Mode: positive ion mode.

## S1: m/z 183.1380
81.0696 / 100 (C6H9+),
113.9635 / 81,
95.0853 / 81 (C7H11+),
67.0540 / 81 (C5H7+),
57.0334 / 71 (C3H5O+),
107.0854 / 67 (C8H11+),
55.0177 / 65 (C3H3O+),
79.0540 / 63 (C6H7+),
109.1010 / 56 (C8H13+),
105.0697 / 52 (C8H9+),
123.0802 / 43 (C8H11O+),
93.0697 / 40 (C7H9+),
111.0802 / 39 (C7H11O+),
155.0854 / 36,
91.0540 / 34 (C7H7+),
109.0646 / 32 (C7H9O+),
123.1166 / 32 (C9H15+),
55.0541 / 30 (C4H7+),
168.0933 / 28,
83.0489 / 27 (C5H7O+),
69.0696 / 26 (C5H9+),
85.0646 / 25 (C5H9O+),
119.0854 / 24 (C9H11+),
147.1167 / 22 (C11H15+),
56.9421 / 21,
118.9671 / 20,
95.0489 / 19 (C6H7O+),
71.0489 / 19 (C4H7O+),
153.0698 / 18,
131.9741 / 15,
137.0960 / 14 (C9H13O+),
97.0646 / 14 (C6H9O+),
165.1273 / 14 (C11H17O+),
69.0333 / 13 (C4H5O+),
121.1010 / 12 (C9H13+),
133.1010 / 11 (C10H13+)
Call: C11H19O2+; most likely C11H18O2 as [M+H]+. No structure assigned. Elutes at 438 s.

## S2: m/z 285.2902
240.2320 / 100 (C15H30NO+),
285.2900 / 50 (C17H37N2O+ precursor),
235.1328 / 6,
95.0853 / 6 (C7H11+),
225.1271 / 5,
109.1010 / 5 (C8H13+),
207.1380 / 5,
119.0853 / 4 (C9H11+),
197.1324 / 4,
183.1167 / 4,
81.0696 / 4 (C6H9+),
239.1429 / 4,
217.1223 / 4,
267.1378 / 4,
211.1117 / 4,
57.0698 / 4,
225.0909 / 4,
197.0959 / 4,
243.1377 / 3,
189.1271 / 3,
171.1167 / 3,
211.1478 / 3,
105.0697 / 3,
107.0854 / 3,
157.1010 / 3
Call: [M+H]+ of C17H36N2O; probably N-[3-(Dimethylamino)propyl]dodecanamide, CCCCCCCCCCCC(=O)NCCCN(C)C or a near isomer. A better scan would help confirm this. Elutes at 441 s.
Ranked candidates for C17H36N2O [M+H]+: 0.30 N-[3-(Dimethylamino)propyl]dodecanamide, CCCCCCCCCCCC(=O)NCCCN(C)C; 0.70 not listed

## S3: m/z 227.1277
153.1273 / 100 (C10H17O+),
123.0802 / 80 (C8H11O+),
111.0438 / 66 (C6H7O2+),
227.1278 / 57 (C12H19O4+ precursor),
83.0489 / 54 (C5H7O+),
107.0853 / 53 (C8H11+),
121.1010 / 52 (C9H13+),
149.0960 / 49 (C10H13O+),
93.0697 / 48 (C7H9+),
181.1221 / 48 (C11H17O2+),
135.1167 / 48 (C10H15+),
163.1117 / 47 (C11H15O+),
185.0960 / 42,
199.1117 / 39,
81.0696 / 38 (C6H9+),
67.0541 / 37 (C5H7+),
95.0853 / 37 (C7H11+),
55.0177 / 36 (C3H3O+),
171.1167 / 31,
79.0540 / 31 (C6H7+),
157.1011 / 30,
143.0854 / 29 (C11H11+),
97.0646 / 29 (C6H9O+),
191.1066 / 29 (C12H15O2+),
181.1011 / 28,
109.1010 / 27 (C8H13+),
55.0541 / 27 (C4H7+),
135.0803 / 26 (C9H11O+),
145.1010 / 26 (C11H13+),
111.0803 / 25 (C7H11O+),
109.0646 / 24 (C7H9O+),
171.0803 / 21,
167.0702 / 21 (C9H11O3+),
169.0858 / 20 (C9H13O3+),
69.0697 / 20 (C5H9+),
119.0853 / 20 (C9H11+)
Call: C12H19O4+; most likely C12H18O4 as [M+H]+. No structure assigned. Elutes at 435 s.

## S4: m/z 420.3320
288.2895 / 100 (C17H38NO2+),
420.3319 / 97 (C22H46NO6+ precursor),
270.2789 / 17 (C17H36NO+),
73.0281 / 8 (C3H5O2+),
403.1750 / 7,
385.1642 / 4,
115.0387 / 3,
403.2112 / 3
Call: Tentative composition C22H46NO6+. Elutes at 445 s.

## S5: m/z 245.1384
153.0910 / 100 (C9H13O2+),
125.0960 / 46 (C8H13O+),
107.0854 / 35 (C8H11+),
181.0858 / 32 (C10H13O3+),
203.1178 / 27,
135.0804 / 22 (C9H11O+),
93.0698 / 16 (C7H9+),
55.0178 / 10 (C3H3O+),
199.0964 / 10 (C10H15O4+),
167.1066 / 7 (C10H15O2+),
91.0541 / 7 (C7H7+),
117.0697 / 6 (C9H9+),
79.0541 / 5 (C6H7+),
157.1012 / 4,
185.0961 / 4,
185.1324 / 4,
111.0439 / 3,
143.0854 / 3,
171.1168 / 3,
81.0697 / 3,
163.0753 / 3
Call: [M+H]+ of C12H20O5; a weak lead is dimethyl 4-oxodecanedioate, COC(=O)CCCCCC(=O)CCC(=O)OC or something close to it. Elutes at 427 s.
Ranked candidates for C12H20O5 [M+H]+: 0.38 dimethyl 4-oxodecanedioate, COC(=O)CCCCCC(=O)CCC(=O)OC; 0.04 dimethyl 5-oxodecanedioate, COC(=O)CCCCC(=O)CCCC(=O)OC; 0.03 dimethyl 2-(3-oxobutyl)hexanedioate, COC(=O)CCCC(CCC(C)=O)C(=O)OC; 0.55 not listed

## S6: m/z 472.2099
247.0882 / 100 (C15H16ClO+),
197.0959 / 73 (C14H13O+),
171.0803 / 69 (C12H11O+),
211.1115 / 50 (C15H15O+),
107.0490 / 48 (C7H7O+),
419.1616 / 47 (C23H28ClO5+),
265.0987 / 31 (C15H18ClO2+),
155.0701 / 25 (C8H11O3+),
365.1744 / 24 (C20H28ClNO3+•),
401.1510 / 24 (C23H26ClO4+),
221.0959 / 22 (C16H13O+),
173.0960 / 21 (C12H13O+),
241.0623 / 21 (C12H14ClO3+),
347.1637 / 19 (C20H26ClNO2+•),
437.1734 / 14,
215.1065 / 14 (C14H15O2+),
95.0490 / 14 (C6H7O+),
313.1200 / 11 (C16H22ClO4+),
187.1115 / 10 (C13H15O+),
237.1270 / 10 (C17H17O+),
129.0544 / 8 (C6H9O3+),
127.0752 / 8 (C7H11O2+),
235.1114 / 8 (C17H15O+),
257.0724 / 7 (C16H14ClO+),
101.0596 / 7 (C5H9O2+),
283.1093 / 7 (C15H20ClO3+),
329.1531 / 6,
161.0959 / 6 (C11H13O+),
275.0830 / 6,
125.0596 / 6 (C7H9O2+),
383.1407 / 6 (C23H24ClO3+),
193.1012 / 5 (C15H13+),
383.1849 / 5,
173.0807 / 4 (C8H13O4+),
93.0697 / 4 (C7H9+),
115.0388 / 4 (C5H7O3+)
Call: Tentative composition C23H35ClNO7+. Elutes at 437 s.

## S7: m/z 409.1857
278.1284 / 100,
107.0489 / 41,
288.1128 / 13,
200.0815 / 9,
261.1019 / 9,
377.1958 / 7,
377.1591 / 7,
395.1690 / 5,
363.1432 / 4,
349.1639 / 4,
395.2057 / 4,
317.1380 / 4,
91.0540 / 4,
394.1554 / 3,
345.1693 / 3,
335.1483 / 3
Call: The ion is C21H29O8+. A better scan would help confirm this. Elutes at 447 s.

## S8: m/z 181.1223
116.9717 / 100,
93.0697 / 99 (C7H9+),
121.1010 / 83 (C9H13+),
181.1220 / 82 (C11H17O2+ precursor),
121.0646 / 78 (C8H9O+),
79.0540 / 66 (C6H7+),
83.0489 / 64 (C5H7O+),
135.0803 / 60 (C9H11O+),
107.0854 / 59 (C8H11+),
163.1116 / 50 (C11H15O+),
111.0803 / 48 (C7H11O+),
91.0541 / 45 (C7H7+),
166.0776 / 43,
55.0178 / 40 (C3H3O+),
81.0697 / 37 (C6H9+),
123.0803 / 37 (C8H11O+),
125.0596 / 36 (C7H9O2+),
67.0541 / 35 (C5H7+),
95.0490 / 33 (C6H7O+),
97.0646 / 32 (C6H9O+),
135.1167 / 31 (C10H15+),
139.0752 / 30 (C8H11O2+),
165.0697 / 29,
57.9347 / 26,
107.0490 / 25 (C7H7O+),
55.0542 / 24 (C4H7+),
153.0909 / 24 (C9H13O2+),
105.0697 / 24 (C8H9+),
111.0439 / 24 (C6H7O2+),
145.1010 / 22 (C11H13+),
117.0697 / 20 (C9H9+),
149.0596 / 18,
139.9877 / 17,
119.0854 / 16 (C9H11+),
109.0647 / 16 (C7H9O+),
163.0751 / 15
Call: The ion is C11H17O2+. Elutes at 435 s.

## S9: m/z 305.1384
305.1374 / 100 (C17H21O5+ precursor),
287.1636 / 65,
245.1530 / 43,
245.1165 / 37 (C15H17O3+),
259.1687 / 32,
259.1325 / 32 (C16H19O3+),
137.0593 / 29 (C8H9O2+),
203.1062 / 28 (C13H15O2+),
157.1009 / 28 (C12H13+),
185.0956 / 27 (C13H13O+),
199.1113 / 27 (C14H15O+),
171.1163 / 26 (C13H15+),
159.1164 / 25 (C12H15+),
227.1062 / 24 (C15H15O2+),
287.1271 / 24 (C17H19O4+),
107.0852 / 23 (C8H11+),
121.0643 / 23 (C8H9O+),
135.0801 / 22 (C9H11O+),
185.1320 / 22 (C14H17+),
161.0957 / 21 (C11H13O+),
189.0905 / 21 (C12H13O2+),
227.1427 / 20 (C16H19O+),
143.0851 / 20 (C11H11+),
263.1636 / 20,
151.0750 / 20 (C9H11O2+),
231.1010 / 20 (C14H15O3+),
93.0695 / 19 (C7H9+),
213.0905 / 19 (C14H13O2+),
231.1374 / 18 (C15H19O2+),
145.1008 / 18 (C11H13+),
109.0645 / 17 (C7H9O+),
213.1269 / 17 (C15H17O+),
81.0695 / 17 (C6H9+),
95.0852 / 17 (C7H11+),
175.1113 / 17 (C12H15O+),
217.1218 / 17 (C14H17O2+)
Call: The ion is C17H21O5+. A better scan would help confirm this. Elutes at 434 s.

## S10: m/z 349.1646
349.1618 / 100 (C19H25O6+ precursor),
331.1519 / 41,
331.1882 / 32,
303.1570 / 31,
289.1415 / 31,
271.1312 / 29,
243.1363 / 25,
229.1208 / 23,
317.1364 / 21,
145.1003 / 21 (C11H13+),
285.1470 / 20 (C18H21O3+),
107.0849 / 20 (C8H11+),
201.1261 / 19 (C14H17O+),
159.1159 / 19 (C12H15+),
109.0641 / 19 (C7H9O+),
257.1155 / 18,
123.0797 / 18 (C8H11O+),
133.1004 / 18 (C10H13+),
173.0950 / 18 (C12H13O+),
119.0847 / 17 (C9H11+),
215.1054 / 17 (C14H15O2+),
173.1314 / 17 (C13H17+),
135.0796 / 16 (C9H11O+),
225.1262 / 16 (C16H17O+),
257.1520 / 16,
271.1676 / 15,
211.1105 / 15 (C15H15O+),
275.1260 / 15,
177.0900 / 15 (C11H13O2+),
171.1157 / 14 (C13H15+),
81.0693 / 14 (C6H9+),
95.0848 / 14 (C7H11+),
187.1106 / 14 (C13H15O+),
303.1935 / 14,
175.1108 / 14 (C12H15O+),
189.0898 / 14 (C12H13O2+)
Call: The ion is C19H25O6+. Elutes at 446 s.

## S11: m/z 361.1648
361.1639 / 100 (C20H25O6+ precursor),
343.1537 / 35 (C20H23O5+),
343.1904 / 28,
315.1589 / 27 (C19H23O4+),
255.1376 / 23 (C17H19O2+),
283.1330 / 23 (C18H19O3+),
301.1433 / 23 (C18H21O4+),
329.1386 / 18 (C19H21O5+),
241.1221 / 17 (C16H17O2+),
297.1484 / 17 (C19H21O3+),
119.0853 / 15 (C9H11+),
269.1535 / 15 (C18H21O2+),
107.0853 / 15 (C8H11+),
273.1484 / 15 (C17H21O3+),
133.1010 / 14 (C10H13+),
287.1641 / 13 (C18H23O3+),
329.1746 / 13,
121.1010 / 13 (C9H13+),
159.1167 / 13 (C12H15+),
283.1693 / 13 (C19H23O2+),
149.0958 / 12 (C10H13O+),
227.1064 / 12 (C15H15O2+),
237.1269 / 12 (C17H17O+),
269.1171 / 12 (C17H17O3+),
287.1276 / 12 (C17H19O4+),
123.0802 / 12 (C8H11O+),
135.0803 / 12 (C9H11O+),
81.0696 / 12 (C6H9+),
109.0646 / 12 (C7H9O+),
173.0959 / 12 (C12H13O+),
199.1117 / 11 (C14H15O+),
325.1433 / 11 (C20H21O4+),
145.1009 / 11 (C11H13+),
227.1429 / 11 (C16H19O+),
315.1949 / 11,
187.1115 / 11 (C13H15O+)
Call: C20H25O6+; most likely C20H24O6 as [M+H]+. No structure assigned. Elutes at 449 s.

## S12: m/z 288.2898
288.2894 / 100 (C17H38NO2+ precursor),
106.0861 / 28 (C4H12NO2+),
189.1635 / 17,
57.0698 / 15 (C4H9+),
71.0853 / 11 (C5H11+),
88.0755 / 11 (C4H10NO+),
111.0803 / 7 (C7H11O+),
109.1010 / 6 (C8H13+),
85.1010 / 5 (C6H13+),
95.0853 / 5 (C7H11+),
107.0854 / 5 (C8H11+),
243.1377 / 4,
229.1220 / 4,
119.0853 / 4,
81.0696 / 4 (C6H9+),
70.0649 / 4 (C4H8N+),
271.1328 / 4,
133.1011 / 4,
215.1064 / 3,
69.0697 / 3 (C5H9+),
229.0854 / 3,
207.1742 / 3,
121.1009 / 3 (C9H13+),
187.1113 / 3,
135.0802 / 3,
173.0958 / 3,
67.0541 / 3 (C5H7+),
175.1116 / 3,
93.0698 / 3 (C7H9+),
145.1010 / 3,
161.0959 / 2,
105.0696 / 2,
235.1688 / 2,
221.1171 / 2,
147.1165 / 2,
183.1167 / 2
Call: Tentative composition C17H38NO2+. Elutes at 436 s.
Ranked candidates for C17H34O2 [M+NH4]+: 0.30 Methyl hexadecanoate, CCCCCCCCCCCCCCCC(=O)OC; 0.22 FA 17:0, CCCCCCCCCCCCCCCCC(=O)O; 0.48 not listed

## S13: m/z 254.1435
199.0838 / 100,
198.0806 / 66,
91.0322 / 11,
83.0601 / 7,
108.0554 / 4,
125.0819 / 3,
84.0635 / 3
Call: Tentatively Irgarol, CSc1nc(NC2CC2)nc(NC(C)(C)C)n1 (C11H19N5S, [M+H]+). Much of the strong signal is not assigned to this ion. Elutes at 443 s.

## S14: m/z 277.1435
277.1434 / 100 (C16H21O4+ precursor),
196.1048 / 81,
150.0993 / 74,
111.0438 / 68 (C6H7O2+),
112.0472 / 49,
228.1311 / 48,
217.1222 / 48 (C14H17O2+),
231.1379 / 38 (C15H19O2+),
259.1328 / 37 (C16H19O3+),
149.0960 / 37 (C10H13O+),
157.1010 / 36 (C12H13+),
107.0853 / 33 (C8H11+),
121.1010 / 33 (C9H13+),
171.1167 / 31 (C13H15+),
93.0696 / 30 (C7H9+),
119.0853 / 29 (C9H11+),
161.0960 / 28 (C11H13O+),
203.1065 / 28 (C13H15O2+),
217.0859 / 27 (C13H13O3+),
105.0697 / 25 (C8H9+),
133.1010 / 24 (C10H13+),
195.1014 / 23 (C11H15O3+),
95.0853 / 23 (C7H11+),
131.0854 / 23 (C10H11+),
175.0751 / 23 (C11H11O2+),
143.0853 / 22 (C11H11+),
199.1117 / 22 (C14H15O+),
175.1116 / 22 (C12H15O+),
81.0696 / 22 (C6H9+),
95.0489 / 21 (C6H7O+),
189.0909 / 21 (C12H13O2+),
189.1273 / 21 (C13H17O+),
147.0802 / 21 (C10H11O+),
259.1693 / 20,
145.1011 / 19 (C11H13+),
185.0959 / 19 (C13H13O+)
Call: The ion is C16H21O4+. Elutes at 450 s.

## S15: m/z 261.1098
261.1100 / 100 (C13H18NaO4+ precursor),
201.0908 / 15 (C13H13O2+),
201.1272 / 12,
187.1116 / 11 (C13H15O+),
145.1009 / 11 (C11H13+),
173.0958 / 11 (C12H13O+),
159.1167 / 10 (C12H15+),
215.1428 / 9,
243.1379 / 9,
215.1065 / 9,
131.0854 / 9 (C10H11+),
159.0802 / 8 (C11H11O+),
173.1322 / 8,
243.1013 / 7,
133.1009 / 7 (C10H13+),
105.0696 / 6 (C8H9+),
119.0853 / 6 (C9H11+),
107.0853 / 5 (C8H11+),
187.0751 / 5 (C12H11O2+),
157.1010 / 5 (C12H13+),
81.0696 / 5 (C6H9+),
93.0696 / 5 (C7H9+),
109.0645 / 5 (C7H9O+),
123.0801 / 5 (C8H11O+),
161.0959 / 5 (C11H13O+),
147.0802 / 5 (C10H11O+),
177.0909 / 4 (C11H13O2+),
143.0853 / 4 (C11H11+),
91.0540 / 4 (C7H7+),
95.0852 / 4 (C7H11+),
135.0802 / 4 (C9H11O+),
201.0544 / 4,
163.0752 / 4 (C10H11O2+),
149.0595 / 4 (C9H9O2+),
155.0853 / 4 (C12H11+),
233.1171 / 4
Call: Tentative composition C13H18NaO4+. Elutes at 442 s.

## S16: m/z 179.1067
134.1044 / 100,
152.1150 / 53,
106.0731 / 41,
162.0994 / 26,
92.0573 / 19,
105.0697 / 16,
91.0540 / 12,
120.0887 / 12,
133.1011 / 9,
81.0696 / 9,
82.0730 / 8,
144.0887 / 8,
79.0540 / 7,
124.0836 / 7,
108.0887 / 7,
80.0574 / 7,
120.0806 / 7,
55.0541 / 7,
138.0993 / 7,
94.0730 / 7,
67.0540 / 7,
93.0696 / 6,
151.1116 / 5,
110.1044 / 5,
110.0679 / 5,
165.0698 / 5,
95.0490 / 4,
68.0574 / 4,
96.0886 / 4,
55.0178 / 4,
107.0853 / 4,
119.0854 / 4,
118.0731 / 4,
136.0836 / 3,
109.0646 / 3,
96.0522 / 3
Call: Tentative composition C11H15O2+. Much of the strong signal is not assigned to this ion. Elutes at 439 s.

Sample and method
Acquired on: Orbitrap Fusion Lumos
Sample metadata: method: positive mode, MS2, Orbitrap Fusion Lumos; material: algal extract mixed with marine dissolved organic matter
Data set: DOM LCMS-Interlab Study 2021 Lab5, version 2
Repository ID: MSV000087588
